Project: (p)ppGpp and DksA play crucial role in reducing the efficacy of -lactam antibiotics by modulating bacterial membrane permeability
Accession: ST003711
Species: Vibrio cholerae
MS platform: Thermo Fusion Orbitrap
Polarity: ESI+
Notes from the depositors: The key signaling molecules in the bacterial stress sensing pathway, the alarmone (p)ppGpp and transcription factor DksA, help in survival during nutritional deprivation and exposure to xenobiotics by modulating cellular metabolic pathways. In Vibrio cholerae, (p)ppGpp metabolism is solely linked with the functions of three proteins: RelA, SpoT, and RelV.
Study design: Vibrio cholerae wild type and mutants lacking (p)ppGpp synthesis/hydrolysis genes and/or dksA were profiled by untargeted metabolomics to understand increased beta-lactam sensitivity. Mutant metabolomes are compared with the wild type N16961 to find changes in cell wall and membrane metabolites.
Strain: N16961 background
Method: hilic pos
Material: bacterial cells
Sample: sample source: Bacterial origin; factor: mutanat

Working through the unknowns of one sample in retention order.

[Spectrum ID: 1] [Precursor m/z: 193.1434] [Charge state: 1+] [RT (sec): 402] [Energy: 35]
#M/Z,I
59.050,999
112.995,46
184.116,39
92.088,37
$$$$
C9H21O4+; most likely C9H20O4 as [M+H]+. No structure assigned.
Annotated peaks: m/z 59.050 C3H7O+

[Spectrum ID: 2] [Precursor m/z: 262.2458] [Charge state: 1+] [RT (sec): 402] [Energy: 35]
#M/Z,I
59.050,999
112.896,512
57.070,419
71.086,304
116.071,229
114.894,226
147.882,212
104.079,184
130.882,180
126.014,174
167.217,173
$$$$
The ion is C15H33O3+. The selected precursor is its M+1 isotope peak.

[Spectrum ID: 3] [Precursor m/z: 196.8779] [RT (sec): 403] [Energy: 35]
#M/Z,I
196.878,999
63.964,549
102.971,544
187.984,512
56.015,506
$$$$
Reads as inorganic or metal-containing ion.

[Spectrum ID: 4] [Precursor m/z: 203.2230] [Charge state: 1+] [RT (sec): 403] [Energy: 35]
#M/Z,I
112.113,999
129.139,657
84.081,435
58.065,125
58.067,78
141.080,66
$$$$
Spermine, NCCCNCCCCNCCCN; C10H26N4, [M+H]+. No standard was run. Likely class: Organonitrogen compounds.
Annotated peaks: m/z 129.139 C7H17N2+ from *CCCCNCCCN | m/z 84.081 C5H10N+ | m/z 58.065 C3H8N+
Possible structures for C10H26N4 [M+H]+ (probability): Spermine, NCCCNCCCCNCCCN, p=0.92 | something else, p=0.08

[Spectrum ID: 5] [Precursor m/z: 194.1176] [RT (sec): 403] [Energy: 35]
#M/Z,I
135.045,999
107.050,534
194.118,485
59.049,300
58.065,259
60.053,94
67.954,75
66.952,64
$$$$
C11H16NO2+; most likely C11H16NO2 as [M]+. No structure assigned.
Annotated peaks: m/z 194.118 precursor | m/z 135.045 C8H7O2+ (loss of C3H9N) | m/z 107.050 C7H7O+ (loss of C4H9NO) | m/z 59.049 C3H7O+ | m/z 58.065 C3H8N+
Possible structures for C11H16NO2 [M]+ (probability): (4-carboxyphenyl)methyl-trimethylazanium, C[N+](C)(C)Cc1ccc(C(=O)O)cc1, p=0.55 | (3-carboxyphenyl)methyl-trimethylazanium, C[N+](C)(C)Cc1cccc(C(=O)O)c1, p=0.06 | something else, p=0.39

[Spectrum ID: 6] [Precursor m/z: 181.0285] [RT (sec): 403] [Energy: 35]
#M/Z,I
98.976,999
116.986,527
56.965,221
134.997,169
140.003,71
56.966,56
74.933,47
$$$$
Reads as inorganic or metal-containing ion.

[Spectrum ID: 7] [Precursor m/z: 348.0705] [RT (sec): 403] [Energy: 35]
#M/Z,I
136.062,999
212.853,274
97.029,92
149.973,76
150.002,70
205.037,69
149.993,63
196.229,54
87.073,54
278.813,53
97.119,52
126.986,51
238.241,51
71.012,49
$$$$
[M+H]+ of C10H14N5O7P; a weak lead is adenosine 5'-monophosphate, Nc1ncnc2c1ncn2C1OC(COP(=O)(O)O)C(O)C1O or something close to it.
Annotated peaks: m/z 205.037 C8H5N4O3+ | m/z 136.062 C5H6N5+ | m/z 97.029 C5H5O2+
Possible structures for C10H14N5O7P [M+H]+ (probability): adenosine 5'-monophosphate, Nc1ncnc2c1ncn2C1OC(COP(=O)(O)O)C(O)C1O, p=0.43 | 2'-Adenylic acid, Nc1ncnc2c1ncn2C1OC(CO)C(O)C1OP(=O)(O)O, p=0.07 | N=c1ncn(C2OC(COP(=O)(O)O)C(O)C2O)c2nc[nH]c12, p=0.03 | 3'-AMP, Nc1ncnc2c1ncn2C1OC(CO)C(OP(=O)(O)O)C1O, p=0.03 | something else, p=0.44

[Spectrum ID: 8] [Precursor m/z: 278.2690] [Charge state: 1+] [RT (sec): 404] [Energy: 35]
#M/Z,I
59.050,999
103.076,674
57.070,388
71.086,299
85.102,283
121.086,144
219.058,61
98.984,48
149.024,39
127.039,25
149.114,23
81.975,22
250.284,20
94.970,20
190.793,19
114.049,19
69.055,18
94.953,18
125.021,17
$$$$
[M+NH4]+ of C15H32O3; a weak lead is 1-[2-(2-methoxyethoxy)ethoxy]decane, CCCCCCCCCCOCCOCCOC or something close to it. Likely class: Organooxygen compounds.
Annotated peaks: m/z 121.086 C5H13O3+ | m/z 103.076 C5H11O2+ | m/z 85.102 C6H13+ | m/z 71.086 C5H11+ | m/z 59.050 C3H7O+ | m/z 57.070 C4H9+
Possible structures for C15H32O3 [M+NH4]+ (probability): 1-[2-(2-methoxyethoxy)ethoxy]decane, CCCCCCCCCCOCCOCCOC, p=0.52 | 2-(1-decoxypropan-2-yloxy)ethanol, CCCCCCCCCCOCC(C)OCCO, p=0.04 | something else, p=0.44

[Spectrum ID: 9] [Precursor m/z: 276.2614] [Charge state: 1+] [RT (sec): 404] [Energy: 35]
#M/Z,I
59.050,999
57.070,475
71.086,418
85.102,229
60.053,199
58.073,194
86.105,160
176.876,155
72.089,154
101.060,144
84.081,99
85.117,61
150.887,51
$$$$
C16H35O3+; most likely C16H34O3 as [M+H]+. No structure assigned. The selected precursor is its M+1 isotope peak.

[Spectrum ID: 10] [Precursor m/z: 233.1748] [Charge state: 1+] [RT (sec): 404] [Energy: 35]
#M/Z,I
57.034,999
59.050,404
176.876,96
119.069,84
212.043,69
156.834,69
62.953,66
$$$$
Ion formula probably C12H25O4+.
Annotated peaks: m/z 59.050 C3H7O+ | m/z 57.034 C3H5O+
Possible structures (probability): CC(O)COC(C)COCC(C)OCC(C)O as [M+H-H2O]+, p=0.04 | Tetrapropylene glycol, CC(O)COC(C)COC(C)COC(C)CO as [M+H-H2O]+, p=0.04 | CC=COCC(C)OCC(C)OCC(C)O as [M+H]+, p=0.03 | something else, p=0.89

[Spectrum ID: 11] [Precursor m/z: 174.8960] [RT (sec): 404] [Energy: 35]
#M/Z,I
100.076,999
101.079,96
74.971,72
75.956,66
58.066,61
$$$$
No annotation.

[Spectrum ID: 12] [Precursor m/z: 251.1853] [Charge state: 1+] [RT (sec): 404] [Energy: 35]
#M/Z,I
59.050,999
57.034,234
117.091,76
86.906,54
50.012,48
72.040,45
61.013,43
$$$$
[M+H]+ of C12H26O5; a weak lead is Tetrapropylene glycol, CC(O)COC(C)COC(C)COC(C)CO or something close to it. Likely class: Organooxygen compounds.
Annotated peaks: m/z 117.091 C6H13O2+ | m/z 59.050 C3H7O+ | m/z 57.034 C3H5O+
Possible structures for C12H26O5 [M+H]+ (probability): Tetrapropylene glycol, CC(O)COC(C)COC(C)COC(C)CO, p=0.38 | CC(O)COCC(C)OC(C)COCC(C)O, p=0.07 | 1-[2-[2-(2-hydroxypropoxy)propoxy]propoxy]propan-2-ol, CC(O)COCC(C)OCC(C)OCC(C)O, p=0.06 | 3-[3-[3-(3-hydroxypropoxy)propoxy]propoxy]propan-1-ol, OCCCOCCCOCCCOCCCO, p=0.04 | something else, p=0.45

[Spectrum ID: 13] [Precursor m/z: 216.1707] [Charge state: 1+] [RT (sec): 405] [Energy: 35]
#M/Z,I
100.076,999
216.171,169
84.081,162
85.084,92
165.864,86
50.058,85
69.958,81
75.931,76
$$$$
The ion is C10H22N3O2+. A better scan would help confirm this.
Annotated peaks: m/z 216.171 precursor | m/z 100.076 C5H10NO+ | m/z 84.081 C5H10N+

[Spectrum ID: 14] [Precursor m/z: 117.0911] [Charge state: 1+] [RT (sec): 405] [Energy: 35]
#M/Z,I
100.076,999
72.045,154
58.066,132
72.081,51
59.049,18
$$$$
Ion formula probably C6H13O2+. May be an in-source fragment. Much of the strong signal is not assigned to this ion. The spectrum may be mixed.

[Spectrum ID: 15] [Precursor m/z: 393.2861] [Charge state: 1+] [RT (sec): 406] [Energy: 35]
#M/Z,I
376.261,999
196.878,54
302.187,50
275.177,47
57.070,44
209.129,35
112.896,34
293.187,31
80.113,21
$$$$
[M+NH4]+ of C21H33N3O3; a weak lead is CC(C)(C)C(=O)Nc1cc(NC(=O)C(C)(C)C)cc(NC(=O)C(C)(C)C)c1 or something close to it. Likely class: Benzene and substituted derivatives.
Annotated peaks: m/z 376.261 C21H34N3O3+ (loss of NH3) | m/z 275.177 C16H23N2O2+ | m/z 57.070 C4H9+
Possible structures for C21H33N3O3 [M+NH4]+ (probability): CC(C)(C)C(=O)Nc1cc(NC(=O)C(C)(C)C)cc(NC(=O)C(C)(C)C)c1, p=0.36 | something else, p=0.64

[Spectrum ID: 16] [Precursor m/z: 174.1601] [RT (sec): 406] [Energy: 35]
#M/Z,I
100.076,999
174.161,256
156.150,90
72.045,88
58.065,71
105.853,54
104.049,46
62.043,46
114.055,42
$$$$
[M+H]+ of C8H19N3O; a weak lead is N-[3-(3-aminopropylamino)propyl]acetamide, CC(=O)NCCCNCCCN or something close to it. Likely class: Carboxylic acids and derivatives. The spectrum may be mixed.
Annotated peaks: m/z 174.161 precursor | m/z 156.150 C8H18N3+ (loss of H2O) | m/z 100.076 C5H10NO+ (loss of C3H10N2) | m/z 72.045 C3H6NO+ | m/z 58.065 C3H8N+
Possible structures for C8H19N3O [M+H]+ (probability): N-[3-(3-aminopropylamino)propyl]acetamide, CC(=O)NCCCNCCCN, p=0.38 | something else, p=0.62

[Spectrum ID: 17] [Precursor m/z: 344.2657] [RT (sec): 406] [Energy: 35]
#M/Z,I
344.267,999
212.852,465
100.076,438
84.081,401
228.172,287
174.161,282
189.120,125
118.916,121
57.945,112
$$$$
Unknown.

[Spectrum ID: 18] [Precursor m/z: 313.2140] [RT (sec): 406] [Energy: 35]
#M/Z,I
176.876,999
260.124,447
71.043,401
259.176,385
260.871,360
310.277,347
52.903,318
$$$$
The ion is C16H34KO3+. Another ion of the same compound would help confirm this. Much of the strong signal is not assigned to this ion.

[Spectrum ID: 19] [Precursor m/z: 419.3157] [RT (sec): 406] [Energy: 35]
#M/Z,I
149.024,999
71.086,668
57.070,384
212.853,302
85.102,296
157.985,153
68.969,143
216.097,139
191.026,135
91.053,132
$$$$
Formula candidates: C26H43O4+, score 0.60. Under C26H43O4+: main product ions: 149.024 C8H5O3+, 85.102 C6H13+, 71.086 C5H11+, 57.070 C4H9+. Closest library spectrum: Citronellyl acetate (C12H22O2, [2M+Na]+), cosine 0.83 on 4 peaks; too weak to name it.
